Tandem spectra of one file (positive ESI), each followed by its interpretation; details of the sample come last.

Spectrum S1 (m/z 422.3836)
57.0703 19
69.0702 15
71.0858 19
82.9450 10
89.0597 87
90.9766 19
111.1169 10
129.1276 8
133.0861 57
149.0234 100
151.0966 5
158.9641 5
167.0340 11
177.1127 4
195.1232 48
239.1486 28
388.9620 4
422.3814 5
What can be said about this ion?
Ion formula probably C23H52NO5+. It comes off at 380 s.
Fragment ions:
  422.3814 C23H52NO5+ (precursor)
  195.1232 C8H19O5+
  151.0966 C6H15O4+
  129.1276 C8H17O+
  111.1169 C8H15+
  71.0858 C5H11+
  69.0702 C5H9+
  57.0703 C4H9+

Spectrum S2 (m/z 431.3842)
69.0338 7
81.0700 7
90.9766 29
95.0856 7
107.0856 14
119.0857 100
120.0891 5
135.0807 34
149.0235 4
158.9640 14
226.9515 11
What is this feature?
Candidate ion formulas, none certain: C24H51N2O4+ 0.51. If C24H51N2O4+: fragments: 135.0807 C9H11O+, 119.0857 C9H11+, 107.0856 C8H11+, 95.0856 C7H11+, 81.0700 C6H9+, 69.0338 C4H5O+. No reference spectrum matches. It comes off at 417 s.

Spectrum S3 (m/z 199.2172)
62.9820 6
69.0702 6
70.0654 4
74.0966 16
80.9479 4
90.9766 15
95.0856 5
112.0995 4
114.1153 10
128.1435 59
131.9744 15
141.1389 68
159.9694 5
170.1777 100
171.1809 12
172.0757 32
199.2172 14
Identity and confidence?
Fragments with one fitting formula: 141.1389 C8H17N2+, 128.1435 C8H18N+, 74.0966 C4H12N+, 69.0702 C5H9+. Candidate ion formulas, none certain: C12H27N2+ 0.41. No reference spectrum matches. It comes off at 387 s.

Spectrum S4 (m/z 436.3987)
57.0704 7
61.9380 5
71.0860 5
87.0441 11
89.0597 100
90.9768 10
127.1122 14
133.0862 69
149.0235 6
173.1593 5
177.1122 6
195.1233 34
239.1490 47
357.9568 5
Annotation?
Tentatively 2-[2-[2-(2-hexadecoxyethoxy)ethoxy]ethoxy]ethanol, CCCCCCCCCCCCCCCCOCCOCCOCCOCCO or a related isomer (C24H50O5, [M+NH4]+). Likely class: Organooxygen compounds. It comes off at 399 s.
Fragment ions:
  195.1233 C8H19O5+
  127.1122 C8H15O+
  87.0441 C4H7O2+
  71.0860 C5H11+
  57.0704 C4H9+
Possible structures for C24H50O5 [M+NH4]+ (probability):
  2-[2-[2-(2-hexadecoxyethoxy)ethoxy]ethoxy]ethanol, CCCCCCCCCCCCCCCCOCCOCCOCCOCCO (69%)
  not listed (31%)

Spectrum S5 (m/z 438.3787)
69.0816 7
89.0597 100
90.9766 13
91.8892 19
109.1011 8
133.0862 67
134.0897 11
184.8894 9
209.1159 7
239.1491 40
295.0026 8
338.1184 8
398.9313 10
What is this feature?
Fragments with one fitting formula: 133.0862 C6H13O3+, 109.1011 C8H13+, 89.0597 C4H9O2+. Possible markers: 133.0862 (polyethylene glycol unit), 89.0597 (polyethylene glycol unit). No formula scored well. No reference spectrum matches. It comes off at 426 s.

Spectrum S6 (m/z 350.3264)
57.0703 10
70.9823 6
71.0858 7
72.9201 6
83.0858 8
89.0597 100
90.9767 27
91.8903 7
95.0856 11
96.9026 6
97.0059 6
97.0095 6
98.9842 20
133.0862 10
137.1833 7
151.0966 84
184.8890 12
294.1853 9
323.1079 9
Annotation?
Ion formula probably C19H44NO4+. The call may need more than this one scan. It comes off at 405 s.
Fragment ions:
  151.0966 C6H15O4+ (C13H29N lost)
  95.0856 C7H11+
  83.0858 C6H11+
  71.0858 C5H11+
  57.0703 C4H9+
Possible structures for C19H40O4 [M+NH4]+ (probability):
  2-[2-(2-tridecoxyethoxy)ethoxy]ethanol, CCCCCCCCCCCCCOCCOCCOCCO (47%)
  2-[2-(2-tridecan-2-yloxyethoxy)ethoxy]ethanol, CCCCCCCCCCCC(C)OCCOCCOCCO (3%)
  not listed (50%)

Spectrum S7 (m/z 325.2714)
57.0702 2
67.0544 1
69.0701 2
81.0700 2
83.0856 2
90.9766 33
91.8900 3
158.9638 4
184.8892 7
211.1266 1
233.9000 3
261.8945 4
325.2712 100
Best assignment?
Fragments with one fitting formula: 83.0856 C6H11+, 81.0700 C6H9+, 69.0701 C5H9+. No formula scored well. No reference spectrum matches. It comes off at 410 s.

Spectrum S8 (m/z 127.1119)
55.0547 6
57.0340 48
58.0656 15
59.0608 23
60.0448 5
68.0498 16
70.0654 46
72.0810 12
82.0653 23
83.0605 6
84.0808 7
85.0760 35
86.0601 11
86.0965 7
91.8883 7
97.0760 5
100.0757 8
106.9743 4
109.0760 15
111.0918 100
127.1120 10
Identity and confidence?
Fragments with one fitting formula: 111.0918 C6H11N2+, 86.0965 C5H12N+, 85.0760 C4H9N2+, 84.0808 C5H10N+, 83.0605 C4H7N2+, 82.0653 C5H8N+, 72.0810 C4H10N+, 70.0654 C4H8N+, 68.0498 C4H6N+, 59.0608 C2H7N2+, 58.0656 C3H8N+, 57.0340 C3H5O+, 55.0547 C4H7+. Possible markers: 70.0654 (proline immonium). No formula scored well. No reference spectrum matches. It comes off at 401 s.

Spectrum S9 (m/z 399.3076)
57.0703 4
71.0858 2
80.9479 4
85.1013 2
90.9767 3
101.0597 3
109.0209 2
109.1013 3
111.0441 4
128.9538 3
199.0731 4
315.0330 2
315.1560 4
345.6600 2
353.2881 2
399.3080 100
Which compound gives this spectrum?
Composition C21H44NaO5+; not identified further. Another ion of the same compound would help confirm this. It comes off at 378 s.

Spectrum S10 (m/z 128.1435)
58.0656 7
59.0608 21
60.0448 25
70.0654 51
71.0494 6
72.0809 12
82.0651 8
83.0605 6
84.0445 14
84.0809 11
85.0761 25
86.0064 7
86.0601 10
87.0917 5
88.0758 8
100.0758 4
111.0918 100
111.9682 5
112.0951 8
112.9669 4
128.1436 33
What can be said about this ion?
C8H18N+; most likely C8H17N as [M+H]+. No structure assigned. Much of the strong signal is not assigned to this ion. It comes off at 408 s.

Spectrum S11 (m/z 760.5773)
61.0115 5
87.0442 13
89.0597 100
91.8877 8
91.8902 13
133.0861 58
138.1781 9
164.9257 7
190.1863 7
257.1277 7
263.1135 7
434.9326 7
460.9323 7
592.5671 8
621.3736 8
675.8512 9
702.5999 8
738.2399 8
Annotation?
Tentatively CCCCCCCCCCCCCCOCCOCCOCCOCCOCCOCCOCCOCCOCCOCCOCCOCCO or a related isomer (C38H78O13, [M+NH4]+). It comes off at 386 s.
Fragment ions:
  263.1135 C11H19O7+
  133.0861 C6H13O3+
  89.0597 C4H9O2+
  87.0442 C4H7O2+
Possible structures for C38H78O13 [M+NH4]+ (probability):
  CCCCCCCCCCCCCCOCCOCCOCCOCCOCCOCCOCCOCCOCCOCCOCCOCCO (16%)
  CCCCCCCCOCCOCCOCCOCCOCCOCCOCCOCCOCCOCCOCCOCCOCCCCCC (6%)
  CCCCCCCOCCOCCOCCOCCOCCOCCOCCOCCOCCOCCOCCOCCOCCCCCCC (5%)
  not listed (73%)

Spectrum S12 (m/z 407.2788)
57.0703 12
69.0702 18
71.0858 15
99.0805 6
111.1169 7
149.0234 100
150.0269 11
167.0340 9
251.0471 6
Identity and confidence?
C24H39O5+; most likely C24H38O5 as [M+H]+. No structure assigned. It comes off at 380 s.
Fragment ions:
  167.0340 C8H7O4+
  149.0234 C8H5O3+
  111.1169 C8H15+
  99.0805 C6H11O+
  71.0858 C5H11+
  69.0702 C5H9+
  57.0703 C4H9+

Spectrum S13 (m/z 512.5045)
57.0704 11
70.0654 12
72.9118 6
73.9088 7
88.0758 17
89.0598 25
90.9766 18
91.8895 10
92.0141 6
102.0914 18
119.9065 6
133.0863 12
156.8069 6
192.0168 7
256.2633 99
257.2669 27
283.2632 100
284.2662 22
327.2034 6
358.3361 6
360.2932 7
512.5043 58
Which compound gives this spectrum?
Fragments with one fitting formula: 133.0863 C6H13O3+, 102.0914 C5H12NO+, 89.0598 C4H9O2+, 88.0758 C4H10NO+, 70.0654 C4H8N+, 57.0704 C4H9+. Possible markers: 89.0598 (polyethylene glycol unit). No formula scored well. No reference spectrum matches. It comes off at 413 s.

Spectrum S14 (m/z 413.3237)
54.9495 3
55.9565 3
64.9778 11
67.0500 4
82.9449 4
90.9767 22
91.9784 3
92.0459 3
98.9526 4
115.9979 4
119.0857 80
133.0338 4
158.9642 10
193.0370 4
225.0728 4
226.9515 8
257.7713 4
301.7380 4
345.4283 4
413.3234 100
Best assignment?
Tentatively 2-[2-[2-(2-tetradecoxyethoxy)ethoxy]ethoxy]ethanol, CCCCCCCCCCCCCCOCCOCCOCCOCCO or a related isomer (C22H46O5, [M+Na]+). Likely class: Organooxygen compounds. Another ion of the same compound would help confirm this. It comes off at 399 s.
Fragment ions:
  413.3234 C22H46NaO5+ (precursor)
  119.0857 C9H11+

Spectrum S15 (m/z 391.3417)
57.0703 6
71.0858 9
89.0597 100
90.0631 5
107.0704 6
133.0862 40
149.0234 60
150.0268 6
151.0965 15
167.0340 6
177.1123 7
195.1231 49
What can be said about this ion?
Tentatively 2-[2-[2-(2-tetradecoxyethoxy)ethoxy]ethoxy]ethanol, CCCCCCCCCCCCCCOCCOCCOCCOCCO or a related isomer (C22H46O5, [M+H]+). It comes off at 398 s.
Fragment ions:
  195.1231 C8H19O5+ (C14H28 lost)
  151.0965 C6H15O4+
  107.0704 C4H11O3+
  71.0858 C5H11+
  57.0703 C4H9+
Possible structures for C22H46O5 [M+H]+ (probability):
  2-[2-[2-(2-tetradecoxyethoxy)ethoxy]ethoxy]ethanol, CCCCCCCCCCCCCCOCCOCCOCCOCCO (65%)
  not listed (35%)

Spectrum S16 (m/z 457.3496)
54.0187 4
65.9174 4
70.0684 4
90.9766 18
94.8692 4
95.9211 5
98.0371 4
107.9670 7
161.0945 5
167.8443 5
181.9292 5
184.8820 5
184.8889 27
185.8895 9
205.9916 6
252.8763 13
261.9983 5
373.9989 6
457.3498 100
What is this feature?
Composition C24H50NaO6+; not identified further. Another ion of the same compound would help confirm this. It comes off at 397 s.

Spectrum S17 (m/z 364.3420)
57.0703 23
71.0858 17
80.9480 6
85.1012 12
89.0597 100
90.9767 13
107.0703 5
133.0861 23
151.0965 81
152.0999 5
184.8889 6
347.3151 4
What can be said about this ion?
Tentatively 2-[2-(2-tetradecoxyethoxy)ethoxy]ethanol, CCCCCCCCCCCCCCOCCOCCOCCO or a related isomer (C20H42O4, [M+NH4]+). Likely class: Organooxygen compounds. It comes off at 407 s.
Fragment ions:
  347.3151 C20H43O4+ (NH3 lost)
  151.0965 C6H15O4+
  107.0703 C4H11O3+
  85.1012 C6H13+
  71.0858 C5H11+
  57.0703 C4H9+
Possible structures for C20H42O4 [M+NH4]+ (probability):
  2-[2-(2-tetradecoxyethoxy)ethoxy]ethanol, CCCCCCCCCCCCCCOCCOCCOCCO (58%)
  not listed (42%)

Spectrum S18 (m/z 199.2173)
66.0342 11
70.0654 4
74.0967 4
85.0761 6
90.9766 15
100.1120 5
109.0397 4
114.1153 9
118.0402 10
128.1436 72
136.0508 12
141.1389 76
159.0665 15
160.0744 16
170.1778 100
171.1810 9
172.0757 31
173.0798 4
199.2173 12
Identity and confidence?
Fragments with one fitting formula: 141.1389 C8H17N2+, 128.1436 C8H18N+, 85.0761 C4H9N2+. Candidate ion formulas, none certain: C12H27N2+ 0.35. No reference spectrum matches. It comes off at 434 s.

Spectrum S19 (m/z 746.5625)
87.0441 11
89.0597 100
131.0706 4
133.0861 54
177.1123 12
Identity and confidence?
C37H80NO13+; most likely C37H76O13 as [M+NH4]+. No structure assigned. Likely class: Organooxygen compounds. It comes off at 367 s.
Fragment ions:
  177.1123 C8H17O4+
  133.0861 C6H13O3+
  131.0706 C6H11O3+
  89.0597 C4H9O2+
  87.0441 C4H7O2+
Possible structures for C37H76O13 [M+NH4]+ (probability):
  CCCCCCCCCCCCCOCCOCCOCCOCCOCCOCCOCCOCCOCCOCCOCCOCCO (46%)
  CC(C)CCCCCCCCCCOCCOCCOCCOCCOCCOCCOCCOCCOCCOCCOCCOCCO (4%)
  not listed (50%)

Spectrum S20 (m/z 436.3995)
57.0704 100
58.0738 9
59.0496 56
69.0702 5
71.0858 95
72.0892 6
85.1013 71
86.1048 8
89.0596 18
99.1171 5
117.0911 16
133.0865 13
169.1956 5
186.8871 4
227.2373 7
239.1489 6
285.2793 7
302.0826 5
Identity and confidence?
Tentatively CCCCCCCCCCCCOCC(C)OCC(C)OCC(C)OCC(C)O or a related isomer (C24H50O5, [M+NH4]+). Likely class: Organooxygen compounds. It comes off at 433 s.
Fragment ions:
  227.2373 C15H31O+
  169.1956 C12H25+
  117.0911 C6H13O2+
  99.1171 C7H15+
  85.1013 C6H13+
  71.0858 C5H11+
  69.0702 C5H9+
  59.0496 C3H7O+
  57.0704 C4H9+
Possible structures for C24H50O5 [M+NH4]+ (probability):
  CCCCCCCCCCCCOCC(C)OCC(C)OCC(C)OCC(C)O (56%)
  2-[2-[2-(2-dodecoxypropoxy)propoxy]propoxy]propan-1-ol, CCCCCCCCCCCCOC(C)COC(C)COC(C)COC(C)CO (21%)
  not listed (23%)

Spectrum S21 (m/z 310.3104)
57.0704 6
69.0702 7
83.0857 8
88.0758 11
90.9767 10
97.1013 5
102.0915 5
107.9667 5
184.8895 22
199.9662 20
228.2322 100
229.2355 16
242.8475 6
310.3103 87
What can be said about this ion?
Tentatively N-cyclohexyltetradecanamide, CCCCCCCCCCCCCC(=O)NC1CCCCC1 or a related isomer (C20H39NO, [M+H]+). It comes off at 419 s.
Fragment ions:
  310.3103 C20H40NO+ (precursor)
  228.2322 C14H30NO+ (C6H10 lost)
  102.0915 C5H12NO+
  97.1013 C7H13+
  88.0758 C4H10NO+
  83.0857 C6H11+
  69.0702 C5H9+
  57.0704 C4H9+
Possible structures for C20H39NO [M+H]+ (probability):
  N-cyclohexyltetradecanamide, CCCCCCCCCCCCCC(=O)NC1CCCCC1 (59%)
  not listed (41%)

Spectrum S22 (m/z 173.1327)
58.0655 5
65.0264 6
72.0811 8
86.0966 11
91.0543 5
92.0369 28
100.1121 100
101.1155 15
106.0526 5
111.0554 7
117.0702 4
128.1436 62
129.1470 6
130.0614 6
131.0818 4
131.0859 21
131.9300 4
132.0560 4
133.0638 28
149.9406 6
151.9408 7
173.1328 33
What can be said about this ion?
Mass differences fit C3H6 to 131.0859. Fragments with one fitting formula: 131.0859 C10H11+. No formula scored well. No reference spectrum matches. It comes off at 418 s.

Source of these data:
Mass spectrometer: Q Exactive
Run type: blank
Dataset: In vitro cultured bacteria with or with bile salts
